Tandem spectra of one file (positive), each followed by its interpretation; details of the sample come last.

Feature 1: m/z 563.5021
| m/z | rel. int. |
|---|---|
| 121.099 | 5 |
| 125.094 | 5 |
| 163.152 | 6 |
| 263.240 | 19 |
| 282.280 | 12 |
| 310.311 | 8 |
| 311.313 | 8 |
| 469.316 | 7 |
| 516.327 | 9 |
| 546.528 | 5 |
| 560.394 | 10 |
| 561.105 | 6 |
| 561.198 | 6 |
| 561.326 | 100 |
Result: The ion is C36H67O4+. A better scan would help confirm this. Much of the strong signal is not assigned to this ion. Elutes at 619 s.

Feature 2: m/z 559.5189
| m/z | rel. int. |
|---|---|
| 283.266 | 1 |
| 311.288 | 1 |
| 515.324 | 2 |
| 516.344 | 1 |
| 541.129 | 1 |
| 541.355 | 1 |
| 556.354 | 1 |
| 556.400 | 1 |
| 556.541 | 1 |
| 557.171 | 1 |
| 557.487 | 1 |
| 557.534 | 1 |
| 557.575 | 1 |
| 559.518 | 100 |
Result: Ion formula probably C34H68N2NaO2+. This ion alone may not settle the call. Elutes at 626 s.

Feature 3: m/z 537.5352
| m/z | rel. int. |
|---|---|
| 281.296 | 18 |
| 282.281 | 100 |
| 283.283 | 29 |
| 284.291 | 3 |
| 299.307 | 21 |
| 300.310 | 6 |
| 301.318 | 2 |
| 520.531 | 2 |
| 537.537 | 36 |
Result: The ion is C34H69N2O2+. A better scan would help confirm this. Elutes at 626 s.

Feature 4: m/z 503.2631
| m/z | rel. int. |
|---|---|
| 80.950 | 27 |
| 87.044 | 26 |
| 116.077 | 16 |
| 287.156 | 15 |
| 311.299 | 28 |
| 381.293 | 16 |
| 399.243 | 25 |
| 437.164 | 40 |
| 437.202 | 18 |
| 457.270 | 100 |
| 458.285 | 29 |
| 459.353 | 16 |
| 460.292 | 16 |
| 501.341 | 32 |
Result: Ion formula probably C26H40NaO8+. A better scan would help confirm this. Elutes at 631 s.

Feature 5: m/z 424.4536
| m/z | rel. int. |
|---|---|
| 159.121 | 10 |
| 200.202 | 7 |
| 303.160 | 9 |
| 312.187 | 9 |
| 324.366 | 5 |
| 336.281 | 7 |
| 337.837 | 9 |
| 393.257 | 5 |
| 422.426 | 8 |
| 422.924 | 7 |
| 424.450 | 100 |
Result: Ion formula probably C28H58NO+. A better scan would help confirm this. Elutes at 597 s.

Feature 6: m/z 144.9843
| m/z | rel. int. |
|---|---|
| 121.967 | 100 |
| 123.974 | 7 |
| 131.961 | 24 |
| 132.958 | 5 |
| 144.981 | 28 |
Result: Likely inorganic or metal-containing ion. A better scan would help confirm this. Confidence 0.68. Elutes at 602 s.

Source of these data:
Organism: Homo sapiens
Acquired on: maXis impact HD
Method: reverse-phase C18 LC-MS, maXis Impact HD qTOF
Extract: 90% ethanol-water
Material: stool (fecal swab)
Dataset: American Gut Phase 1 - Metabolomics
